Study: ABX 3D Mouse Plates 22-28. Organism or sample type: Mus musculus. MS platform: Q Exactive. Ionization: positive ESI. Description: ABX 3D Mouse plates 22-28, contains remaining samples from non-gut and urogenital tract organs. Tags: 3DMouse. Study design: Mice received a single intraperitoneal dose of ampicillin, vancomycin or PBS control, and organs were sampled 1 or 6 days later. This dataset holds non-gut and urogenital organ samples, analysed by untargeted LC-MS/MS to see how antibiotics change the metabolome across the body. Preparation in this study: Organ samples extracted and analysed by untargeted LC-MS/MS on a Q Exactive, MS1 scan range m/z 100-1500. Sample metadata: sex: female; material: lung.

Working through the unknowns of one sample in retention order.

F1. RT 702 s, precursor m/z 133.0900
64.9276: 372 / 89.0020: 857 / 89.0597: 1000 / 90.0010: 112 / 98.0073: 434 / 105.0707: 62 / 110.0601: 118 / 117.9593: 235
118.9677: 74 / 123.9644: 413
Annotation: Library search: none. No confident formula.

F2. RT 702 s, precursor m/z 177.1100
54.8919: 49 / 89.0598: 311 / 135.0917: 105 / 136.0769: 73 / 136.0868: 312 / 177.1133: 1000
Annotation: The ion at 89.0598 would be the monomer if this is a proton-bound dimer. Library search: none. No confident formula.

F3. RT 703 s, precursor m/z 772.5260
67.0547: 149 "C5H7+" / 69.0702: 73 "C5H9+" / 79.0547: 79 "C6H7+" / 81.0701: 372 "C6H9+" / 95.0857: 151 "C7H11+" / 97.1013: 89 "C7H13+" / 109.1015: 108 "C8H13+" / 120.9660: 1000
164.0078: 608 "C2H8NNaO4P+" / 176.9920: 75 "C3H7NaO5P+" / 184.0731: 121 / 218.8200: 66 / 295.9603: 71 / 480.9313: 68
Annotation: The ion is C43H76NNaO7P+. This ion alone may not settle the call.

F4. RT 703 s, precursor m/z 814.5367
57.0704: 114 "C4H9+" / 67.0546: 106 "C5H7+" / 69.0704: 88 "C5H9+" / 79.0545: 106 "C6H7+" / 81.0700: 128 "C6H9+" / 120.9660: 1000 / 164.0084: 905 "C2H8NNaO4P+" / 184.0734: 159
264.2689: 920 "C18H34N+" / 265.2719: 532 / 266.2814: 107 / 284.2942: 275 "C18H38NO+" / 634.6495: 126 / 673.5203: 136 "C41H72NO4P+•"
Annotation: The ion is C45H78NNaO8P+. This ion alone may not settle the call.

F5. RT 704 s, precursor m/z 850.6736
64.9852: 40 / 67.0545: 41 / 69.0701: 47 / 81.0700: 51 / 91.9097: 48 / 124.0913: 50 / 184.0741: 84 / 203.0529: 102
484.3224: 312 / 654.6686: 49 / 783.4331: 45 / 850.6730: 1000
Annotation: The ion is C48H93NNaO9+.

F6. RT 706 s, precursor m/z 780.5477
57.0703: 27 / 67.0545: 89 "C5H7+" / 69.0702: 32 / 71.0735: 41 / 71.0858: 36 / 81.0700: 139 "C6H9+" / 85.1012: 32 / 86.0965: 354 "C5H12N+"
95.0854: 87 "C7H11+" / 109.1013: 38 / 146.9818: 1000 "C2H5NaO4P+" / 184.0732: 30 / 597.4845: 168 / 721.4792: 63 "C39H71NaO8P+ (C3H9N lost)"
Annotation: C42H80NNaO8P+; most likely C42H80NO8P as [M+Na]+. No structure assigned.

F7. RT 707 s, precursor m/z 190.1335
107.0604: 80 "C6H7N2+ (C5H9N lost)" / 108.0558: 70 "C5H6N3+ (C6H10 lost)" / 109.0760: 51 "C6H9N2+ (C5H7N lost)" / 132.0557: 49 "C7H6N3+ (C4H10 lost)" / 148.0869: 200 "C8H10N3+ (C3H6 lost)" / 149.0711: 44 / 149.0827: 173 / 149.1069: 79 "C9H13N2+ (C2H3N lost)"
150.1032: 42 "C8H12N3+ (C3H4 lost)" / 162.1025: 45 "C9H12N3+ (C2H4 lost)" / 172.0869: 88 / 173.0817: 130 / 173.1057: 71 / 190.1347: 1000 "C11H16N3+ precursor"
Annotation: Tentative composition C11H16N3+. A better scan would help confirm this.

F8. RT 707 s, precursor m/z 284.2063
60.0811: 143 / 80.9479: 210 / 89.0597: 1000 "C4H9O2+ (C8H21NO4 lost)" / 92.0795: 152 / 133.0859: 999 "C6H13O3+ (C6H17NO3 lost)" / 239.1490: 815 "C10H23O6+ (C2H7N lost)"
Annotation: Tentatively 3,6,9,12,15-Pentaoxaheptadecan-1-ol, CCOCCOCCOCCOCCOCCO (C12H26O6, [M+NH4]+). Class: Organooxygen compounds.
Possible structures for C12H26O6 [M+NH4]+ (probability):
- 3,6,9,12,15-Pentaoxaheptadecan-1-ol, CCOCCOCCOCCOCCOCCO (0.53)
- other (0.47)
